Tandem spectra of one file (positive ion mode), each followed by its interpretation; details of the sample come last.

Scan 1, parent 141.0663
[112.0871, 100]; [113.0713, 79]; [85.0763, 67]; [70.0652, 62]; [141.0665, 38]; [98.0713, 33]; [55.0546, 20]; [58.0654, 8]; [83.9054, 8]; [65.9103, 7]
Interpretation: Best ion formula, uncertain: C6H9N2O2+. The spectrum may be mixed. RT 577 s. Energy setting: 40.
Annotated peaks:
- 55.0546 C4H7+ (loss of C2H2N2O2)
- 58.0654 C3H8N+ (loss of C3HNO2)
- 70.0652 C4H8N+ (loss of C2HNO2)
- 85.0763 C4H9N2+ (loss of C2O2)
- 113.0713 C5H9N2O+ (loss of CO)
- 141.0665 precursor

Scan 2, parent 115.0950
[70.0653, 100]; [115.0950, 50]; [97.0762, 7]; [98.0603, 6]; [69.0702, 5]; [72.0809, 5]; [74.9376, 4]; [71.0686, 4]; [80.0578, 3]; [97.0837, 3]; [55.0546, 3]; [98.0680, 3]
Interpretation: No confident formula. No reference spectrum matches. The spectrum may be mixed. RT 576 s. Energy setting: 40.

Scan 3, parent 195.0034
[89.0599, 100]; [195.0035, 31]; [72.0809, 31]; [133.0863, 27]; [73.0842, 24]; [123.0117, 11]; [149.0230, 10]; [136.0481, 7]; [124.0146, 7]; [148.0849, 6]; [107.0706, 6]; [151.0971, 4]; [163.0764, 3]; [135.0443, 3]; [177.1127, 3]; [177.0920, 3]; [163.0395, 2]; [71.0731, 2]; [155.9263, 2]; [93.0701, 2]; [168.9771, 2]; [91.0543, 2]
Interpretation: Ion formula C3H9NaO6P+; adduct and structure open. Another ion of the same compound would help confirm this. Much of the strong signal is not assigned to this ion. The spectrum may be mixed. RT 570 s. Energy setting: 40.

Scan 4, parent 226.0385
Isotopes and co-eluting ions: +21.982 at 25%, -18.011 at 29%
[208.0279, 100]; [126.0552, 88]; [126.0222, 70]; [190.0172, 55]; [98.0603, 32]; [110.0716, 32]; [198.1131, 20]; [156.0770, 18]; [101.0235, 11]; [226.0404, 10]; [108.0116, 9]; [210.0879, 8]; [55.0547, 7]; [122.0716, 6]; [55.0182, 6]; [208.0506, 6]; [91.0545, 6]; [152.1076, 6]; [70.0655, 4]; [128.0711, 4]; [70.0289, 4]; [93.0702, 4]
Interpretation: [M+H]+ of C6H11NO6S, probably succinoyltaurine, O=C(O)CCC(=O)NCCS(=O)(=O)O. RT 570 s. Energy setting: 40.
Chance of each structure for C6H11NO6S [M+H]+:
- succinoyltaurine, O=C(O)CCC(=O)NCCS(=O)(=O)O: 76%
- other: 24%
Annotated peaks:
- 55.0182 C3H3O+ (loss of C3H9NO5S)
- 55.0547 C4H7+ (loss of C2H5NO6S)
- 70.0655 C4H8N+ (loss of C2H4O6S)
- 98.0603 C5H8NO+ (loss of CH4O5S)
- 101.0235 C4H5O3+ (piece *C(=O)CCC(=O)O)
- 108.0116 C2H6NO2S+ (loss of C4H6O4)
- 126.0222 C2H8NO3S+ (loss of C4H4O3)
- 126.0552 C6H8NO2+ (loss of H4O4S)
- 128.0711 C6H10NO2+ (loss of H2O4S)
- 190.0172 C6H8NO4S+ (loss of 2 H2O)
- 208.0279 C6H10NO5S+ (loss of H2O)
- 226.0404 precursor

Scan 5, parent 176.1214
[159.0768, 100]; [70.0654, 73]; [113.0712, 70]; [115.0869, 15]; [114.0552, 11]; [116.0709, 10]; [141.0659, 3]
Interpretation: By mass alone: 70.0654 C4H8N+. No confident formula. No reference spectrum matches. The spectrum may be mixed. RT 576 s. Energy setting: 40.

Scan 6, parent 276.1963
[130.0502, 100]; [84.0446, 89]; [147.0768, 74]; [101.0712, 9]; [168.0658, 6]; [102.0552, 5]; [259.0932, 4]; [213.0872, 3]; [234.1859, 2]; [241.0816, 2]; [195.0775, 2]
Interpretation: Ion formula C17H26NO2+; adduct and structure open. This scan alone may not settle the call. Much of the strong signal is not assigned to this ion. The spectrum may be mixed. RT 575 s. Energy setting: 40.

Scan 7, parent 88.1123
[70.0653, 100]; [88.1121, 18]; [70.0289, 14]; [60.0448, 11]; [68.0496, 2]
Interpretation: Ion formula C5H14N+; adduct and structure open. The spectrum may be mixed. RT 572 s. Energy setting: 40.

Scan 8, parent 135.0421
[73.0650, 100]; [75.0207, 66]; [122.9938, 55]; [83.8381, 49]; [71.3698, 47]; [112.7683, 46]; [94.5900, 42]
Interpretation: Ion formula C6H8NaO2+; adduct and structure open. Another ion of the same compound would help confirm this. Much of the strong signal is not assigned to this ion. The spectrum may be mixed. RT 574 s. Energy setting: 40.

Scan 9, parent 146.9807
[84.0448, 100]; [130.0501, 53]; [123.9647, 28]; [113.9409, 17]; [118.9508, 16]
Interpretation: No confident formula. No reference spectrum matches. The spectrum may be mixed. RT 577 s. Energy setting: 40.

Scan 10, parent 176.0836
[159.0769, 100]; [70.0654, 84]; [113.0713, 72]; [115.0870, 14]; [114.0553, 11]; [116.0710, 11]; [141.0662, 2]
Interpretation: By mass alone: 115.0870 C5H11N2O+, 113.0713 C5H9N2O+, 70.0654 C4H8N+. No confident formula. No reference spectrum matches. The spectrum may be mixed. RT 577 s. Energy setting: 40.

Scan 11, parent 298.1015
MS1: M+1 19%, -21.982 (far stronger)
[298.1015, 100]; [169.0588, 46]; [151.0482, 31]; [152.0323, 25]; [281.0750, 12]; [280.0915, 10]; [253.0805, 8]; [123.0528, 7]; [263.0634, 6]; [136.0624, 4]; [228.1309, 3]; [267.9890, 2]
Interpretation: [M+Na]+ of C10H17N3O6, probably gamma-Glutamylglutamine, NC(=O)CCC(NC(=O)CCC(N)C(=O)O)C(=O)O. Class: Carboxylic acids and derivatives. RT 573 s. Energy setting: 40.
Chance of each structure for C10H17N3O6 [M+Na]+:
- gamma-Glutamylglutamine, NC(=O)CCC(NC(=O)CCC(N)C(=O)O)C(=O)O: 85%
- other: 15%
Annotated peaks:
- 123.0528 C4H8N2NaO+ (loss of C6H9NO5)
- 151.0482 C5H8N2NaO2+ (loss of C5H9NO4)
- 152.0323 C5H7NNaO3+ (loss of C5H10N2O3)
- 169.0588 C5H10N2NaO3+ (loss of C5H7NO3)
- 253.0805 C9H14N2NaO5+ (loss of CH3NO)
- 280.0915 C10H15N3NaO5+ (loss of H2O)
- 281.0750 C10H14N2NaO6+ (loss of NH3)
- 298.1015 precursor

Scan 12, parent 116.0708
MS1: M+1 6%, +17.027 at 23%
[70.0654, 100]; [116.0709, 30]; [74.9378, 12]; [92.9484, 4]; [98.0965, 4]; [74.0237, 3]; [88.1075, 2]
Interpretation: Likely Proline, O=C(O)C1CCCN1 or a close isomer (C5H9NO2, [M+H]+). Class: Carboxylic acids and derivatives. RT 575 s. Energy setting: 40.
Chance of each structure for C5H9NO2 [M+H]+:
- Proline, O=C(O)C1CCCN1: 48%
- other: 52%
Annotated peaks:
- 70.0654 C4H8N+ (loss of CH2O2)
- 116.0709 precursor

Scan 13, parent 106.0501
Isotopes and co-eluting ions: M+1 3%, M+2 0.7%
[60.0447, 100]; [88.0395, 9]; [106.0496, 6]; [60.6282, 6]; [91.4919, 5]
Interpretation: SERINE, NC(CO)C(=O)O; C3H7NO3, [M+H]+. No standard was run. Class: Carboxylic acids and derivatives. RT 571 s. Energy setting: 40.
Chance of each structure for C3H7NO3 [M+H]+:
- SERINE, NC(CO)C(=O)O: 92%
- other: 8%
Annotated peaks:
- 60.0447 C2H6NO+ (loss of CH2O2)
- 88.0395 C3H6NO2+ (loss of H2O)
- 106.0496 precursor

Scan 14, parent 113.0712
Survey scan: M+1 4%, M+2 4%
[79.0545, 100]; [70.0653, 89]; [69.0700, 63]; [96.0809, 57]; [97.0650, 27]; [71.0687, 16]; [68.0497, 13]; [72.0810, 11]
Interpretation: Ion formula C5H9N2O+; adduct and structure open. Much of the strong signal is not assigned to this ion. RT 575 s. Energy setting: 40.

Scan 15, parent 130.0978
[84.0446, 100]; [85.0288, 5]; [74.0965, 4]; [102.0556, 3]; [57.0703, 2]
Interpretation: Likely formula C5H11N3O ([M+H]+, ion C5H12N3O+). The spectrum may be mixed. RT 575 s. Energy setting: 40.
Chance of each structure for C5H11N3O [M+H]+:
- 4-guanidinobutanal, N=C(N)NCCCC=O: 10%
- other: 90%
Annotated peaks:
- 84.0446 C4H6NO+ (loss of CH6N2)

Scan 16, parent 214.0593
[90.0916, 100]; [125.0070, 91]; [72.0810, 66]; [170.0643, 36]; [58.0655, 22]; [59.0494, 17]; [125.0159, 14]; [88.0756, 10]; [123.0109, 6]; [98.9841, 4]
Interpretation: [M+K]+ of C6H13N3O3, probably Citrulline, NC(=O)NCCCC(N)C(=O)O. Class: Carboxylic acids and derivatives. Another ion of the same compound would help confirm this. The spectrum may be mixed. RT 577 s. Energy setting: 40.
Annotated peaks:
- 58.0655 C3H8N+ (loss of C3H5KN2O3)
- 59.0494 C3H7O+ (loss of C3H6KN3O2)
- 72.0810 C4H10N+ (loss of C2H3KN2O3)
- 88.0756 C4H10NO+ (loss of C2H3KN2O2)
- 90.0916 C4H12NO+ (loss of C2HKN2O2)
- 98.9841 C2H4KO2+ (loss of C4H9N3O)

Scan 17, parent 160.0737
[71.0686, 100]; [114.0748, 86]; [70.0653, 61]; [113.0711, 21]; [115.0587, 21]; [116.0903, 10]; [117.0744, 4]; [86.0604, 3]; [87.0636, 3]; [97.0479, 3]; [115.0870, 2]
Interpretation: By mass alone: 113.0711 C5H9N2O+, 70.0653 C4H8N+. No confident formula. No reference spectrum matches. The spectrum may be mixed. RT 573 s. Energy setting: 40.

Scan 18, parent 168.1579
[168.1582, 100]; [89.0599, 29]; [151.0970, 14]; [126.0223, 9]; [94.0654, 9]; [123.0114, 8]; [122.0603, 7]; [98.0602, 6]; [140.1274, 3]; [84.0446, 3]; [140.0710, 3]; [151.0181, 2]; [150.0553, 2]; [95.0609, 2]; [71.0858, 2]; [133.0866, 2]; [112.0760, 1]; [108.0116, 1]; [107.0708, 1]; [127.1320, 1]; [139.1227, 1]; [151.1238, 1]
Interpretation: Best ion formula, uncertain: C10H19N2+. The selected precursor is its M+1 isotope peak. The spectrum may be mixed. RT 574 s. Energy setting: 40.

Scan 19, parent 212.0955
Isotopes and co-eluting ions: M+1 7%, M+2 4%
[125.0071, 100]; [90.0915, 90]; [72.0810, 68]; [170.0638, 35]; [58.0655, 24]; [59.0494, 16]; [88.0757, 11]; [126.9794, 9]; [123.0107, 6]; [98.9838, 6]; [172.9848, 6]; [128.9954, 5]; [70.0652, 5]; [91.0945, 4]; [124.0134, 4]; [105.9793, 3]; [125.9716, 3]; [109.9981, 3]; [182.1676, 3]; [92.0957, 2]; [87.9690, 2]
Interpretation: Likely formula C7H17NO4S ([M+H]+, ion C7H18NO4S+). Class: Organic sulfonic acids and derivatives. RT 572 s. Energy setting: 40.
Chance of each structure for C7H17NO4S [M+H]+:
- C[N+](C)(CCO)CCCS(=O)(=O)[O-]: 36%
- CCN(CCO)CCCS(=O)(=O)O (in silico): 4%
- other: 60%
Annotated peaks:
- 58.0655 C3H8N+ (loss of C4H10O4S)
- 59.0494 C3H7O+ (loss of C4H11NO3S)
- 70.0652 C4H8N+ (loss of C3H10O4S)
- 72.0810 C4H10N+ (loss of C3H8O4S)
- 88.0757 C4H10NO+ (loss of C3H8O3S)
- 90.0915 C4H12NO+ (loss of C3H6O3S)
- 123.0107 C3H7O3S+ (loss of C4H11NO)

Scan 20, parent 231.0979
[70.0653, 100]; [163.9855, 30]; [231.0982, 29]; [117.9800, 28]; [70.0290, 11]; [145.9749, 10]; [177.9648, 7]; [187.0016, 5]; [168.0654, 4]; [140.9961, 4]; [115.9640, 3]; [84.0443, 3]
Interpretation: Likely formula C9H14N2O5 ([M+H]+, ion C9H15N2O5+). RT 575 s. Energy setting: 40.
Chance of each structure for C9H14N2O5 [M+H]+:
- H-Pro-Asp-OH, O=C(O)CC(NC(=O)C1CCCN1)C(=O)O: 12%
- Aspartyl-proline, NC(CC(=O)O)C(=O)N1CCCC1C(=O)O: 3%
- other: 85%
Annotated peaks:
- 70.0290 C3H4NO+ (loss of C6H11NO4)
- 70.0653 C4H8N+ (loss of C5H7NO5)
- 168.0654 C8H10NO3+ (loss of CH5NO2)
- 231.0982 precursor

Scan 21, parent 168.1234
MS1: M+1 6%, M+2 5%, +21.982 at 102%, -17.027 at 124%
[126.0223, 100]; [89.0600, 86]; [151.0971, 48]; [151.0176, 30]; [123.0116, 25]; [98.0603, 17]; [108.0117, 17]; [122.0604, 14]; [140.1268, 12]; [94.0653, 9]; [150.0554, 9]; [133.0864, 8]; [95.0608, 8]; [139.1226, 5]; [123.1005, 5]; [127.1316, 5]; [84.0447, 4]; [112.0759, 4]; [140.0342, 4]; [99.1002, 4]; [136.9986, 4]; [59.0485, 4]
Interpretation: Ion formula C6H18NO4+; adduct and structure open. RT 571 s. Energy setting: 40.

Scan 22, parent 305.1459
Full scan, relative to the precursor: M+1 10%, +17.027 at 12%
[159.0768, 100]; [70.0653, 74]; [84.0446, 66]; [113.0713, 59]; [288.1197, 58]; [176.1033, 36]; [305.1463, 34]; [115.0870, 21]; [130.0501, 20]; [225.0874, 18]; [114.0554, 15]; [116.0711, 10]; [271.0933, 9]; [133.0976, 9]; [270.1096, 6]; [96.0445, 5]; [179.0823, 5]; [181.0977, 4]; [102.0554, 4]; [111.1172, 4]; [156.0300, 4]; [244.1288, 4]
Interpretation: [M+H]+ of C11H20N4O6, probably gamma-glutamylcitrulline, NC(=O)NCCCC(NC(=O)CCC(N)C(=O)O)C(=O)O. Class: Carboxylic acids and derivatives. RT 576 s. Energy setting: 40.
Chance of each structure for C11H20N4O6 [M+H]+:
- gamma-glutamylcitrulline, NC(=O)NCCCC(NC(=O)CCC(N)C(=O)O)C(=O)O: 77%
- other: 23%
Annotated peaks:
- 70.0653 C4H8N+
- 84.0446 C4H6NO+
- 96.0445 C5H6NO+
- 102.0554 C4H8NO2+ (piece *CCC(N)C(=O)O)
- 113.0713 C5H9N2O+ (loss of C6H12N2O5)
- 114.0554 C5H8NO2+ (loss of C6H13N3O4)
- 115.0870 C5H11N2O+ (loss of C6H10N2O5)
- 116.0711 C5H10NO2+ (loss of C6H11N3O4)
- 130.0501 C5H8NO3+ (piece *C(=O)CCC(N)C(=O)O)
- 133.0976 C5H13N2O2+ (loss of C6H8N2O4)
- 159.0768 C6H11N2O3+ (piece *C(CCCNC(N)=O)C(=O)O)
- 176.1033 C6H14N3O3+ (piece *NC(CCCNC(N)=O)C(=O)O)
- 179.0823 C9H11N2O2+ (loss of C2H10N2O4)
- 181.0977 C9H13N2O2+ (loss of C2H8N2O4)
- 225.0874 C10H13N2O4+ (loss of CH8N2O2)
- 270.1096 C11H16N3O5+ (loss of H2O + NH3)
- 288.1197 C11H18N3O6+ (loss of NH3)
- 305.1463 precursor

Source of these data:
Instrument: Thermo Q Exactive HF-X Orbitrap
Run type: pooled QC
Method: positive ion data-dependent MS/MS
Sample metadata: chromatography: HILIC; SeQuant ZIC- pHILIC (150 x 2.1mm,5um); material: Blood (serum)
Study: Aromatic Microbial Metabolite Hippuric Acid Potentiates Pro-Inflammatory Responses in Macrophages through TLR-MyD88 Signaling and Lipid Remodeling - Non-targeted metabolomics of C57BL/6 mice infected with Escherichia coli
